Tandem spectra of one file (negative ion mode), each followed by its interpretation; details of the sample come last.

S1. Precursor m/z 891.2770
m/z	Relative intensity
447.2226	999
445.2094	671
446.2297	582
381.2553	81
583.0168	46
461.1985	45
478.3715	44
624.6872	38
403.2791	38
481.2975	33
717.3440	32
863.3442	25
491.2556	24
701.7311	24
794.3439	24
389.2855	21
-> Likely formula C19H26O12 ([2M-H]-, ion C38H51O24-). Likely class: Organooxygen compounds. Another ion of the same compound would help confirm this. Estimated probability 0.88. Retention 2097 s. Energy setting: 35.
Peak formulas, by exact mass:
  m/z 445.2094 C21H33O10-
  m/z 446.2297 C25H34O7-•
  m/z 447.2226 C21H35O10-
  m/z 461.1985 C28H29O6-

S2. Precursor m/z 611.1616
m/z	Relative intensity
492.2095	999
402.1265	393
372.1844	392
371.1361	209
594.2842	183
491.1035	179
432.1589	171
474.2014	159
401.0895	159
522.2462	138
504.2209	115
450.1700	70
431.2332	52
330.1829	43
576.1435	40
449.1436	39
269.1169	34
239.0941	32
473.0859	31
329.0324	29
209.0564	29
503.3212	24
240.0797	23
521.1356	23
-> The ion is C27H31O16-. This scan alone may not settle the call. Much of the strong signal is not assigned to this ion. Retention 2085 s. Energy setting: 35.

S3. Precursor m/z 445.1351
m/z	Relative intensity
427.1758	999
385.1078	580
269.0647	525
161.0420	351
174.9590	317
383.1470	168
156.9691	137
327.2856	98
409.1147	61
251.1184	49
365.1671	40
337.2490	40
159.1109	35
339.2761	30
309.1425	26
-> The ion is C19H25O12-. This scan alone may not settle the call. Much of the strong signal is not assigned to this ion. Retention 2089 s. Energy setting: 35.

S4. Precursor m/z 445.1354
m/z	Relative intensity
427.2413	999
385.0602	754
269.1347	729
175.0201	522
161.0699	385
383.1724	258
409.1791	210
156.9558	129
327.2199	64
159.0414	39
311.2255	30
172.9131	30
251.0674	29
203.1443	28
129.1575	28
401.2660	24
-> The ion is C19H25O12-. This scan alone may not settle the call. Much of the strong signal is not assigned to this ion. Retention 2085 s. Energy setting: 35.

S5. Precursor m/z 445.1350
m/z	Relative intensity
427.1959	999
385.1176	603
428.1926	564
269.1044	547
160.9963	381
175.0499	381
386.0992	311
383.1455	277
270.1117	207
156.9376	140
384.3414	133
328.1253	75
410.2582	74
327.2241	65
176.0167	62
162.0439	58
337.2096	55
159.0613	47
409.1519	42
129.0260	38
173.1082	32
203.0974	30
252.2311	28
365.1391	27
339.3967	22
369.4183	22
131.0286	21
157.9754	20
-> The ion is C19H25O12-. This scan alone may not settle the call. Much of the strong signal is not assigned to this ion. Retention 2094 s. Energy setting: 35.

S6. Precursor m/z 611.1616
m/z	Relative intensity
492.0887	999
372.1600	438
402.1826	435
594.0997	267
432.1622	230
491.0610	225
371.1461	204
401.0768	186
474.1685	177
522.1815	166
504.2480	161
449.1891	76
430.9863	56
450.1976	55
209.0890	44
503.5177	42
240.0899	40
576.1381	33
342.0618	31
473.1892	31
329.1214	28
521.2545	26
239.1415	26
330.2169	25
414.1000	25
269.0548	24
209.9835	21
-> The ion is C27H31O16-. This scan alone may not settle the call. Retention 2081 s. Energy setting: 35.

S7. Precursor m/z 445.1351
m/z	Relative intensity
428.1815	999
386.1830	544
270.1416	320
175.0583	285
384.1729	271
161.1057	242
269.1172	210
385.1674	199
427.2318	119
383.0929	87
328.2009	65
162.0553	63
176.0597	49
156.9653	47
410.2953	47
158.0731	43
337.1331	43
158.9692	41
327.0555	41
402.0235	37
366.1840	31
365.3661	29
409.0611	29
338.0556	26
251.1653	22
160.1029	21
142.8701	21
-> The ion is C19H25O12-. This scan alone may not settle the call. Much of the strong signal is not assigned to this ion. Retention 2092 s. Energy setting: 35.

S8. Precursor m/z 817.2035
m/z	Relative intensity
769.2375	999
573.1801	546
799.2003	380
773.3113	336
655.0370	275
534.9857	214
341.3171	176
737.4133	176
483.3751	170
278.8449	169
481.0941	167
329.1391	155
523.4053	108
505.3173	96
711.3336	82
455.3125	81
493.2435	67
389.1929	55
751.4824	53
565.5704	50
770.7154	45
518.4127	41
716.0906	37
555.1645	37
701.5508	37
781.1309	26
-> The ion is C34H41O23-. This scan alone may not settle the call. Much of the strong signal is not assigned to this ion. Retention 2068 s. Energy setting: 35.

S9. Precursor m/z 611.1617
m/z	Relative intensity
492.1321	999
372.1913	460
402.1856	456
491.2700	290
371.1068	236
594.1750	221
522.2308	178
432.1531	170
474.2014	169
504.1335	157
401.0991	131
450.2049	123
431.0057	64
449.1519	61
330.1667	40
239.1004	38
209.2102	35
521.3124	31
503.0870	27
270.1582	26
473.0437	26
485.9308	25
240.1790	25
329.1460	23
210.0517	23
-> The ion is C27H31O16-. This scan alone may not settle the call. Retention 2083 s. Energy setting: 35.

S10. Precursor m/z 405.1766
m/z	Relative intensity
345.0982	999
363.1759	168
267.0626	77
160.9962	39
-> The ion is C18H29O10-. This scan alone may not settle the call. Much of the strong signal is not assigned to this ion. Retention 2072 s. Energy setting: 35.

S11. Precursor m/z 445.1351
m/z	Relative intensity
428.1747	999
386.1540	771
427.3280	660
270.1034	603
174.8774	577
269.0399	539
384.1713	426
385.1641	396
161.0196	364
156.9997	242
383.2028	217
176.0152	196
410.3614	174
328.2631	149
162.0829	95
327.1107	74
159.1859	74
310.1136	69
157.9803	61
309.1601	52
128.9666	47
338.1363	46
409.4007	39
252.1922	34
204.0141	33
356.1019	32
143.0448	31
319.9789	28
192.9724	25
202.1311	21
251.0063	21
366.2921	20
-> The ion is C19H25O12-. This scan alone may not settle the call. Much of the strong signal is not assigned to this ion. Retention 2090 s. Energy setting: 35.

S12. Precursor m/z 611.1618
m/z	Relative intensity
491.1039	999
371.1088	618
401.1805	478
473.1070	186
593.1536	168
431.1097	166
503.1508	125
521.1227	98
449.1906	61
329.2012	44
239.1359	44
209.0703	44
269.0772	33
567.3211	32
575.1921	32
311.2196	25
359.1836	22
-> The ion is C27H31O16-. This scan alone may not settle the call. Retention 2078 s. Energy setting: 35.

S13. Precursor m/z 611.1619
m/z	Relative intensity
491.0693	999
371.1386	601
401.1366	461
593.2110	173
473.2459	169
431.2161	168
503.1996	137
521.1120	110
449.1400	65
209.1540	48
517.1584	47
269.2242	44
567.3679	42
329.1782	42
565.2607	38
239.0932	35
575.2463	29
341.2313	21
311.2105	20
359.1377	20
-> The ion is C27H31O16-. This scan alone may not settle the call. Retention 2076 s. Energy setting: 35.

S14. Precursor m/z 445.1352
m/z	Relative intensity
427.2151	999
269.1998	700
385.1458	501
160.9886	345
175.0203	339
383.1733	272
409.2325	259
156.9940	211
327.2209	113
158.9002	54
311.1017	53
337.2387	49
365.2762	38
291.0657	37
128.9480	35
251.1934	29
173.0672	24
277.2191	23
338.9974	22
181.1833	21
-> The ion is C19H25O12-. This scan alone may not settle the call. Much of the strong signal is not assigned to this ion. Retention 2087 s. Energy setting: 35.

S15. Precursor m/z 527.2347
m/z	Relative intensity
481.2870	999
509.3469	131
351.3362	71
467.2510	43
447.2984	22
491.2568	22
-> Ion formula probably C22H39O14-. This scan alone may not settle the call. Much of the strong signal is not assigned to this ion. Retention 2070 s. Energy setting: 35.

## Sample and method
Listed for the study as a whole: Petroselinum crispum, blank sample
Mass spectrometer: LTQ-FT (Thermo Fisher Scientific)
Sample: treatment: greenhouse grown, 34S labeled; cultivar: Paramount; organism: Petroselinum crispum; tissue: shoot
Dataset: LC-MS analysis of parsley
